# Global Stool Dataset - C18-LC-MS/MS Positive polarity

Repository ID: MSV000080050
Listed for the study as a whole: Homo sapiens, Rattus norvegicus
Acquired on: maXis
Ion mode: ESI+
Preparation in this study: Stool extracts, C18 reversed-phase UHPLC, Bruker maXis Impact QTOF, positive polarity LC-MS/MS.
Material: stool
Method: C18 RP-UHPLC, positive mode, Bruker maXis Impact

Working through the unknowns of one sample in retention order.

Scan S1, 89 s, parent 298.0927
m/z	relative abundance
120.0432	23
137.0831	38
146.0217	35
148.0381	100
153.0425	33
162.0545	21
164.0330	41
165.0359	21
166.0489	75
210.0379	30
Best ion formula, uncertain: C13H16NO7+. Estimated probability 0.69.
Assigned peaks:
m/z 120.0432 C7H6NO+ (loss of C6H10O6)
m/z 137.0831 C8H11NO+•
m/z 148.0381 C8H6NO2+ (loss of C5H10O5)
m/z 153.0425 C7H7NO3+•
m/z 162.0545 C9H8NO2+ (loss of C4H8O5)
m/z 164.0330 C8H6NO3+ (loss of C5H10O4)
m/z 166.0489 C8H8NO3+ (loss of C5H8O4)
m/z 210.0379 C9H8NO5+ (loss of C4H8O2)

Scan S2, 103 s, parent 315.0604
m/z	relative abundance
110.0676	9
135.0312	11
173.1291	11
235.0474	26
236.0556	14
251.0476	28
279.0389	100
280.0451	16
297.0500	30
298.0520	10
Best ion formula, uncertain: C15H11N2O6+. Estimated probability 0.87.
Assigned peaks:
m/z 135.0312 C7H5NO2+•
m/z 235.0474 C11H9NO5+•
m/z 297.0500 C15H9N2O5+ (loss of H2O)
Structure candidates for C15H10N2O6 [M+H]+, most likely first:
Nc1[nH]c(=O)c(C(=O)O)c(-c2ccc3ccoc3c2)c1C(=O)O: 5%
Nc1[nH]c(=O)c(C(=O)O)c(-c2cccc3occc23)c1C(=O)O: 5%
something else: 90%

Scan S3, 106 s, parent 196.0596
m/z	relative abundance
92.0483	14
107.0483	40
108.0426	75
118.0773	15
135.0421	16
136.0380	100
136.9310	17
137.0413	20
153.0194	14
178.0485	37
Ion C9H10NO4+, likely [M+H]+ of C9H9NO4; structure open.

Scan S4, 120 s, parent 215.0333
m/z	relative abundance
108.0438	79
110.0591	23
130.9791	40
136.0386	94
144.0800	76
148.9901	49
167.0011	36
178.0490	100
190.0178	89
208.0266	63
Probably not a sample metabolite as such: calcium adduct ion, CaC6H11N2O4+. Estimated probability 0.74.

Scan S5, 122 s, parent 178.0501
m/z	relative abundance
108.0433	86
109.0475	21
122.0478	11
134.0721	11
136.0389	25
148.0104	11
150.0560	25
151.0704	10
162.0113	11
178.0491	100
Best ion formula, uncertain: C9H8NO3+.

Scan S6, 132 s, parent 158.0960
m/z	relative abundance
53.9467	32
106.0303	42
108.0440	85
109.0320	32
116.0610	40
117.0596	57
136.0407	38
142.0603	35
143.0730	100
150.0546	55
Best ion formula, uncertain: C11H12N+. May be an in-source fragment. Some main peaks are unassigned, so the spectrum may be mixed.

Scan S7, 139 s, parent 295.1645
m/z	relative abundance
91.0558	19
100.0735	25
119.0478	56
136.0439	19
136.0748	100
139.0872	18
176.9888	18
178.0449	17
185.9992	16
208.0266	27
Ion C15H23N2O4+, likely [M+H]+ of C15H22N2O4; structure open. Some main peaks are unassigned, so the spectrum may be mixed.

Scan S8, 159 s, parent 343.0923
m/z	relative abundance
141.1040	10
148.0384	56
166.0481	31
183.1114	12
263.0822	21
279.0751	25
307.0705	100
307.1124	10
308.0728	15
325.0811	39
Best ion formula, uncertain: C17H15N2O6+. Estimated probability 0.53.
Assigned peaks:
m/z 148.0384 C8H6NO2+ (loss of C9H9NO4)
m/z 166.0481 C8H8NO3+ (loss of C9H7NO3)
m/z 263.0822 C16H11N2O2+ (loss of CH4O4)
m/z 279.0751 C16H11N2O3+ (loss of CH2O2 + H2O)
m/z 307.0705 C17H11N2O4+ (loss of 2 H2O)
m/z 325.0811 C17H13N2O5+ (loss of H2O)
